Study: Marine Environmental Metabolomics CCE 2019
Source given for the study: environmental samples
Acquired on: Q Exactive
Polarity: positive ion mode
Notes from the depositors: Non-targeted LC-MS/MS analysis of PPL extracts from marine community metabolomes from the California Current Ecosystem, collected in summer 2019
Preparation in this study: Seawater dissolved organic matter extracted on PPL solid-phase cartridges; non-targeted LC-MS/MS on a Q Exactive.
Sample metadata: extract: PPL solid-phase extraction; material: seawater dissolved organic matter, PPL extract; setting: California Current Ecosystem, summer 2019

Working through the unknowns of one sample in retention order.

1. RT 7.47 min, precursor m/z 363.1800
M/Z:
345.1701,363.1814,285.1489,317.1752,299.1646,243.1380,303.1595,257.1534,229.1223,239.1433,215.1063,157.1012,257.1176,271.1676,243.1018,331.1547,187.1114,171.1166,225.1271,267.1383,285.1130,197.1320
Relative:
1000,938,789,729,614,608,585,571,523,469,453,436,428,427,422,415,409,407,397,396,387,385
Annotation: Likely formula C20H26O6 ([M+H]+, ion C20H27O6+).
Fragment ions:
m/z 157.1012 C12H13+
m/z 171.1166 C13H15+ (loss of C7H12O6)
m/z 187.1114 C13H15O+ (loss of C7H12O5)
m/z 229.1223 C15H17O2+ (loss of C5H10O4)
m/z 239.1433 C17H19O+ (loss of C3H8O5)
m/z 243.1018 C15H15O3+ (loss of C5H12O3)
m/z 243.1380 C16H19O2+ (loss of C4H8O4)
m/z 257.1176 C16H17O3+ (loss of C4H10O3)
m/z 257.1534 C17H21O2+ (loss of C3H6O4)
m/z 267.1383 C18H19O2+ (loss of C2H8O4)
m/z 285.1130 C17H17O4+ (loss of C3H10O2)
m/z 285.1489 C18H21O3+ (loss of C2H6O3)
m/z 299.1646 C19H23O3+ (loss of CH2O2 + H2O)
m/z 303.1595 C18H23O4+ (loss of C2H4O2)
m/z 317.1752 C19H25O4+ (loss of CH2O2)
m/z 331.1547 C19H23O5+ (loss of CH4O)
m/z 345.1701 C20H25O5+ (loss of H2O)
m/z 363.1814 C20H27O6+ precursor

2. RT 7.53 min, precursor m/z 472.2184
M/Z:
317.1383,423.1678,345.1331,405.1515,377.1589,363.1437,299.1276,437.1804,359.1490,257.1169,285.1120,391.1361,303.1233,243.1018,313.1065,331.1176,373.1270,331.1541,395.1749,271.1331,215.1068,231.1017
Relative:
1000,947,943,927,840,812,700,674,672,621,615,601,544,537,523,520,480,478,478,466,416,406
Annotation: Likely formula C22H30O10 ([M+NH4]+, ion C22H34NO10+).

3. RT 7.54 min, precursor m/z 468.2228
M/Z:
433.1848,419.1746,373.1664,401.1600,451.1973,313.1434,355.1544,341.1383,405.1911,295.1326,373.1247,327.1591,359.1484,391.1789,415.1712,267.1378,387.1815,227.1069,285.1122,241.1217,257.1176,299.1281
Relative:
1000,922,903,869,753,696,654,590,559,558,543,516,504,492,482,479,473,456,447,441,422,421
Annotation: Likely formula C23H30O9 ([M+NH4]+, ion C23H34NO9+).
Fragment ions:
m/z 227.1069 C15H15O2+
m/z 257.1176 C16H17O3+
m/z 327.1591 C20H23O4+ (loss of C3H11NO5)
m/z 341.1383 C20H21O5+ (loss of C3H13NO4)
m/z 355.1544 C21H23O5+ (loss of C2H11NO4)
m/z 373.1664 C21H25O6+ (loss of C2H9NO3)
m/z 387.1815 C22H27O6+ (loss of CH7NO3)
m/z 401.1600 C22H25O7+ (loss of CH9NO2)
m/z 405.1911 C22H29O7+ (loss of CH5NO2)
m/z 451.1973 C23H31O9+ (loss of NH3)

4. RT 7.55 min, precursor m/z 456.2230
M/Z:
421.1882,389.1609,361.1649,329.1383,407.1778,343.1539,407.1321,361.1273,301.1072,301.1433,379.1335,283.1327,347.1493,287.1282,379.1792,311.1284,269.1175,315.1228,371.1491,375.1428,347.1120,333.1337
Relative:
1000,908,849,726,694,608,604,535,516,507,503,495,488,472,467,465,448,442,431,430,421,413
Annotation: Likely formula C22H30O9 ([M+NH4]+, ion C22H34NO9+).

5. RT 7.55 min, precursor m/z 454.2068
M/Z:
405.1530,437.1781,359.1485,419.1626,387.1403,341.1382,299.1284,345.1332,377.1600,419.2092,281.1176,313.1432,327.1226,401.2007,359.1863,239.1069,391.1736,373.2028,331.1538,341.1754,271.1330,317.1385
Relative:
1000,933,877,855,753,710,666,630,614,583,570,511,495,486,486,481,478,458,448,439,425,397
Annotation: The ion is C22H32NO9+.

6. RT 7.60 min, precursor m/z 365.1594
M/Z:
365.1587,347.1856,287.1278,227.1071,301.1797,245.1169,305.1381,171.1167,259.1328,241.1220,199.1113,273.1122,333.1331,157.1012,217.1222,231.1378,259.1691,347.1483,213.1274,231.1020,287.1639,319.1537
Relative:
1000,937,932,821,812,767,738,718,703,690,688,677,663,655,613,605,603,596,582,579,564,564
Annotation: Likely formula C19H24O7 ([M+H]+, ion C19H25O7+).
Fragment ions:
m/z 157.1012 C12H13+
m/z 171.1167 C13H15+ (loss of C6H10O7)
m/z 213.1274 C15H17O+ (loss of C4H8O6)
m/z 217.1222 C14H17O2+ (loss of C5H8O5)
m/z 227.1071 C15H15O2+ (loss of C4H10O5)
m/z 231.1020 C14H15O3+ (loss of C5H10O4)
m/z 231.1378 C15H19O2+ (loss of C4H6O5)
m/z 259.1328 C16H19O3+ (loss of C3H6O4)
m/z 259.1691 C17H23O2+ (loss of C2H2O5)
m/z 273.1122 C16H17O4+ (loss of C3H8O3)
m/z 287.1278 C17H19O4+ (loss of C2H6O3)
m/z 365.1587 C19H25O7+ precursor

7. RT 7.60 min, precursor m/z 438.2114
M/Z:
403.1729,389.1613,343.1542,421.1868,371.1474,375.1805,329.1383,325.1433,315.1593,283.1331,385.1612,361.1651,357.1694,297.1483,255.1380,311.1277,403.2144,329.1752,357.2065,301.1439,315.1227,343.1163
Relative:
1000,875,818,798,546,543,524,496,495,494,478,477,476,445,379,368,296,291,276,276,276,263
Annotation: Likely formula C22H28O8 ([M+NH4]+, ion C22H32NO8+). Class: Prenol lipids.
Fragment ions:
m/z 255.1380 C17H19O2+ (loss of C5H13NO6)
m/z 301.1439 C18H21O4+ (loss of C4H11NO4)
m/z 311.1277 C19H19O4+ (loss of C3H13NO4)
m/z 315.1593 C19H23O4+ (loss of C3H9NO4)
m/z 325.1433 C20H21O4+ (loss of C2H11NO4)
m/z 329.1383 C19H21O5+ (loss of C3H11NO3)
m/z 329.1752 C20H25O4+ (loss of C2H7NO4)
m/z 343.1542 C20H23O5+ (loss of C2H9NO3)
m/z 361.1651 C20H25O6+ (loss of C2H7NO2)
m/z 375.1805 C21H27O6+ (loss of CH5NO2)
m/z 389.1613 C21H25O7+ (loss of CH7NO)
m/z 421.1868 C22H29O8+ (loss of NH3)

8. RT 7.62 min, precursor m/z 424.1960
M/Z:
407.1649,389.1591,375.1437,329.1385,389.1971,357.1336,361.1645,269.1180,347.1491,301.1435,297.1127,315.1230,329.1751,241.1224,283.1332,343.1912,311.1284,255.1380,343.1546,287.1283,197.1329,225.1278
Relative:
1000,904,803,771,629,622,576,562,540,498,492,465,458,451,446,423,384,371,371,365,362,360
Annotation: Likely formula C21H26O8 ([M+NH4]+, ion C21H30NO8+).
Fragment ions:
m/z 197.1329 C15H17+
m/z 225.1278 C16H17O+ (loss of C5H13NO7)
m/z 241.1224 C16H17O2+ (loss of C5H13NO6)
m/z 255.1380 C17H19O2+ (loss of C4H11NO6)
m/z 283.1332 C18H19O3+ (loss of C3H11NO5)
m/z 287.1283 C17H19O4+ (loss of C4H11NO4)
m/z 297.1127 C18H17O4+ (loss of C3H13NO4)
m/z 301.1435 C18H21O4+ (loss of C3H9NO4)
m/z 311.1284 C19H19O4+ (loss of C2H11NO4)
m/z 315.1230 C18H19O5+ (loss of C3H11NO3)
m/z 329.1385 C19H21O5+ (loss of C2H9NO3)
m/z 329.1751 C20H25O4+ (loss of CH5NO4)
m/z 343.1546 C20H23O5+ (loss of CH7NO3)
m/z 347.1491 C19H23O6+ (loss of C2H7NO2)
m/z 357.1336 C20H21O6+ (loss of CH9NO2)
m/z 361.1645 C20H25O6+ (loss of CH5NO2)
m/z 375.1437 C20H23O7+ (loss of CH7NO)

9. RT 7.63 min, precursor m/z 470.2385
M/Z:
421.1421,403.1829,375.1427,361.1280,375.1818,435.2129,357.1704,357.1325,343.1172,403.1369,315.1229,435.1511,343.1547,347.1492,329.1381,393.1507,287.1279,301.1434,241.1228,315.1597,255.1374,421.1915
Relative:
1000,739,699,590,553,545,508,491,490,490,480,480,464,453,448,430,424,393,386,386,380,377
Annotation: Likely formula C23H32O9 ([M+NH4]+, ion C23H36NO9+). Much of the strong signal is not assigned to this ion.

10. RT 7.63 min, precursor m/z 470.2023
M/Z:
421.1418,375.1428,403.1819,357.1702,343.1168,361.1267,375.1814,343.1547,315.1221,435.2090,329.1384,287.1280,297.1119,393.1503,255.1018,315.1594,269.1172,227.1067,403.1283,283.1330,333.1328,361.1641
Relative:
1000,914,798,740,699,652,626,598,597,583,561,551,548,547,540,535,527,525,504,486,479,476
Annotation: Likely formula C22H28O10 ([M+NH4]+, ion C22H32NO10+).

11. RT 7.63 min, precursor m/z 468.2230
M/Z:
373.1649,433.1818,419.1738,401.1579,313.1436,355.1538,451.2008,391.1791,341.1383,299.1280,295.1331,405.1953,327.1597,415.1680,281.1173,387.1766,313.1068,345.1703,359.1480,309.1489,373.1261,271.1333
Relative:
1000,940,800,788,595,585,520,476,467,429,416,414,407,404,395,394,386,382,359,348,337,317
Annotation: Likely formula C23H30O9 ([M+NH4]+, ion C23H34NO9+).

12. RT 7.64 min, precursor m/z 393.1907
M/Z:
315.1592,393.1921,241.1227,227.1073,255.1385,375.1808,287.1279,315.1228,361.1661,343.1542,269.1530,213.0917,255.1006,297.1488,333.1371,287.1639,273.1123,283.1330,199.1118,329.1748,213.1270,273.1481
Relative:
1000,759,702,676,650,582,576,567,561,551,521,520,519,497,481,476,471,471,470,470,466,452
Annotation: Likely formula C21H28O7 ([M+H]+, ion C21H29O7+).
Fragment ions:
m/z 199.1118 C14H15O+ (loss of C7H14O6)
m/z 213.0917 C14H13O2+ (loss of C7H16O5)
m/z 227.1073 C15H15O2+ (loss of C6H14O5)
m/z 241.1227 C16H17O2+ (loss of C5H12O5)
m/z 255.1385 C17H19O2+ (loss of C4H10O5)
m/z 273.1123 C16H17O4+ (loss of C5H12O3)
m/z 283.1330 C18H19O3+ (loss of C3H10O4)
m/z 287.1279 C17H19O4+ (loss of C4H10O3)
m/z 297.1488 C19H21O3+ (loss of C2H8O4)
m/z 315.1228 C18H19O5+ (loss of C3H10O2)
m/z 315.1592 C19H23O4+ (loss of C2H6O3)
m/z 329.1748 C20H25O4+ (loss of CH2O2 + H2O)
m/z 343.1542 C20H23O5+ (loss of CH6O2)
m/z 361.1661 C20H25O6+ (loss of CH4O)
m/z 375.1808 C21H27O6+ (loss of H2O)
m/z 393.1921 C21H29O7+ precursor

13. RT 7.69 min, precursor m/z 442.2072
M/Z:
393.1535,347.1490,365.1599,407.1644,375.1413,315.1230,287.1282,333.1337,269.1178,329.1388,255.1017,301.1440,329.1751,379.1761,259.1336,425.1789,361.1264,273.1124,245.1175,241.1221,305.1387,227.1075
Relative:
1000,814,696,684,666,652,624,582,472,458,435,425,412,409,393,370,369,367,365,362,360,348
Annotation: Likely formula C21H28O9 ([M+NH4]+, ion C21H32NO9+).
Fragment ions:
m/z 227.1075 C15H15O2+
m/z 241.1221 C16H17O2+
m/z 245.1175 C15H17O3+ (loss of C6H15NO6)
m/z 259.1336 C16H19O3+ (loss of C5H13NO6)
m/z 301.1440 C18H21O4+ (loss of C3H11NO5)
m/z 305.1387 C17H21O5+ (loss of C4H11NO4)
m/z 315.1230 C18H19O5+ (loss of C3H13NO4)
m/z 329.1388 C19H21O5+ (loss of C2H11NO4)
m/z 329.1751 C20H25O4+ (loss of CH7NO5)
m/z 333.1337 C18H21O6+ (loss of C3H11NO3)
m/z 347.1490 C19H23O6+ (loss of C2H9NO3)
m/z 365.1599 C19H25O7+ (loss of C2H7NO2)
m/z 379.1761 C20H27O7+ (loss of CH5NO2)

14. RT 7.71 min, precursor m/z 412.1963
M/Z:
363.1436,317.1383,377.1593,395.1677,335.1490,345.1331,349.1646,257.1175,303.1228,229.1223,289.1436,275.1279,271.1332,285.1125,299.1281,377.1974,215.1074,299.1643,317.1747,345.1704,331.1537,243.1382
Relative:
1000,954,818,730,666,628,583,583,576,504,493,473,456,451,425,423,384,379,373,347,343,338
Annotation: Likely formula C20H26O8 ([M+NH4]+, ion C20H30NO8+).
Fragment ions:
m/z 215.1074 C14H15O2+ (loss of C6H15NO6)
m/z 229.1223 C15H17O2+ (loss of C5H13NO6)
m/z 243.1382 C16H19O2+ (loss of C4H11NO6)
m/z 271.1332 C17H19O3+ (loss of C3H11NO5)
m/z 275.1279 C16H19O4+ (loss of C4H11NO4)
m/z 285.1125 C17H17O4+ (loss of C3H13NO4)
m/z 289.1436 C17H21O4+ (loss of C3H9NO4)
m/z 299.1281 C18H19O4+ (loss of C2H11NO4)
m/z 299.1643 C19H23O3+ (loss of CH7NO5)
m/z 303.1228 C17H19O5+ (loss of C3H11NO3)
m/z 317.1383 C18H21O5+ (loss of C2H9NO3)
m/z 317.1747 C19H25O4+ (loss of CH5NO4)
m/z 335.1490 C18H23O6+ (loss of C2H7NO2)
m/z 345.1331 C19H21O6+ (loss of CH9NO2)
m/z 349.1646 C19H25O6+ (loss of CH5NO2)

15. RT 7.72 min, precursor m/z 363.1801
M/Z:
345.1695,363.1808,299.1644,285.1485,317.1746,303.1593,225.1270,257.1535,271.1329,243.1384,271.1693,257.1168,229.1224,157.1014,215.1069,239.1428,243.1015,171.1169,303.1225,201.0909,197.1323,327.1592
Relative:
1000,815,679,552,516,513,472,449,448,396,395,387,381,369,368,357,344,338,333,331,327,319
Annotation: Likely formula C20H26O6 ([M+H]+, ion C20H27O6+).
Fragment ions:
m/z 157.1014 C12H13+
m/z 171.1169 C13H15+ (loss of C7H12O6)
m/z 197.1323 C15H17+ (loss of C5H10O6)
m/z 201.0909 C13H13O2+ (loss of C7H14O4)
m/z 215.1069 C14H15O2+ (loss of C6H12O4)
m/z 229.1224 C15H17O2+ (loss of C5H10O4)
m/z 243.1015 C15H15O3+ (loss of C5H12O3)
m/z 243.1384 C16H19O2+ (loss of C4H8O4)
m/z 257.1535 C17H21O2+ (loss of C3H6O4)
m/z 271.1329 C17H19O3+ (loss of C3H8O3)
m/z 271.1693 C18H23O2+ (loss of C2H4O4)
m/z 285.1485 C18H21O3+ (loss of C2H6O3)
m/z 299.1644 C19H23O3+ (loss of CH2O2 + H2O)
m/z 303.1593 C18H23O4+ (loss of C2H4O2)
m/z 317.1746 C19H25O4+ (loss of CH2O2)
m/z 327.1592 C20H23O4+ (loss of 2 H2O)
m/z 363.1808 C20H27O6+ precursor

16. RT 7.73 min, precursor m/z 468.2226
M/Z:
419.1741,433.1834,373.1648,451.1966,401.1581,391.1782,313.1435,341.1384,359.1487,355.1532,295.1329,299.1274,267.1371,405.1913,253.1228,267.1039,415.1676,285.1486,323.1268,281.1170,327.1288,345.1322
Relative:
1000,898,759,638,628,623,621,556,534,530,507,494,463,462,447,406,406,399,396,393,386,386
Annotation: The ion is C23H34NO9+. A better scan would help confirm this.

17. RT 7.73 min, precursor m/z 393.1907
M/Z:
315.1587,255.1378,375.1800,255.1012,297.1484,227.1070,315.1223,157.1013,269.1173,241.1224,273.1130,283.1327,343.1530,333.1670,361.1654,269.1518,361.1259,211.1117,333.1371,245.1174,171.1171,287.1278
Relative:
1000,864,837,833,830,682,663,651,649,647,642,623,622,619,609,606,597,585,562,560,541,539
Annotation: Likely formula C21H28O7 ([M+H]+, ion C21H29O7+).
Fragment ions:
m/z 157.1013 C12H13+
m/z 171.1171 C13H15+
m/z 211.1117 C15H15O+ (loss of C6H14O6)
m/z 227.1070 C15H15O2+ (loss of C6H14O5)
m/z 241.1224 C16H17O2+ (loss of C5H12O5)
m/z 245.1174 C15H17O3+ (loss of C6H12O4)
m/z 255.1378 C17H19O2+ (loss of C4H10O5)
m/z 273.1130 C16H17O4+ (loss of C5H12O3)
m/z 287.1278 C17H19O4+ (loss of C4H10O3)
m/z 297.1484 C19H21O3+ (loss of C2H8O4)
m/z 361.1654 C20H25O6+ (loss of CH4O)

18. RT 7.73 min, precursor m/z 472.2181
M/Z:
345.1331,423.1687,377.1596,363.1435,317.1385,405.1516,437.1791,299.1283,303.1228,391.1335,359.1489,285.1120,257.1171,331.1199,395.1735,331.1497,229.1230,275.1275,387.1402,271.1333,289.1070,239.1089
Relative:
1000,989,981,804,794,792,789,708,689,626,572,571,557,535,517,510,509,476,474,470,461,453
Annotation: Likely formula C22H30O10 ([M+NH4]+, ion C22H34NO10+).

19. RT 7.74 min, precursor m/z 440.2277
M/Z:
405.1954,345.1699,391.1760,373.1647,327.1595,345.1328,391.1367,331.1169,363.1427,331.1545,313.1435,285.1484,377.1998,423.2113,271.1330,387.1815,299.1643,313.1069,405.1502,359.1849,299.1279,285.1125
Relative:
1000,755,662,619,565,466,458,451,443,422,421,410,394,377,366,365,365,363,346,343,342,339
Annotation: Likely formula C22H30O8 ([M+NH4]+, ion C22H34NO8+).

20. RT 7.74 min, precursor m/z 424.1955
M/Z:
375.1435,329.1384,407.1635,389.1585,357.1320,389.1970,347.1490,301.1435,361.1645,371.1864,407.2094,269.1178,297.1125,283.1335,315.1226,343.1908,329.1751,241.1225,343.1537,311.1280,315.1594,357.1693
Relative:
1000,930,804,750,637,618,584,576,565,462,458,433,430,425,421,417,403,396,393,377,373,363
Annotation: Likely formula C21H26O8 ([M+NH4]+, ion C21H30NO8+).
Fragment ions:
m/z 241.1225 C16H17O2+ (loss of C5H13NO6)
m/z 283.1335 C18H19O3+ (loss of C3H11NO5)
m/z 297.1125 C18H17O4+ (loss of C3H13NO4)
m/z 301.1435 C18H21O4+ (loss of C3H9NO4)
m/z 311.1280 C19H19O4+ (loss of C2H11NO4)
m/z 315.1226 C18H19O5+ (loss of C3H11NO3)
m/z 315.1594 C19H23O4+ (loss of C2H7NO4)
m/z 329.1384 C19H21O5+ (loss of C2H9NO3)
m/z 329.1751 C20H25O4+ (loss of CH5NO4)
m/z 347.1490 C19H23O6+ (loss of C2H7NO2)
m/z 361.1645 C20H25O6+ (loss of CH5NO2)

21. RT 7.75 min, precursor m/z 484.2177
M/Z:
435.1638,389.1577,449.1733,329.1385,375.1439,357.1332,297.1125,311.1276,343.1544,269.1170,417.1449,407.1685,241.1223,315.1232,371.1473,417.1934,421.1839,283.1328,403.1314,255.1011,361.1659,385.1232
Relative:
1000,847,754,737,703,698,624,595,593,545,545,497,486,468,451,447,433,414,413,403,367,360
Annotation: The ion is C23H34NO10+. A better scan would help confirm this.

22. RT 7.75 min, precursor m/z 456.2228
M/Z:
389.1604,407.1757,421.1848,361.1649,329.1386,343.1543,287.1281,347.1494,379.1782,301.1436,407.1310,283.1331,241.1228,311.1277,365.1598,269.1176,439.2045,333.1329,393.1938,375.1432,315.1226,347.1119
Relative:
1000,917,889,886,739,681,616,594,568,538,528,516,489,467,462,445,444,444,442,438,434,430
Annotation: Likely formula C22H30O9 ([M+NH4]+, ion C22H34NO9+).
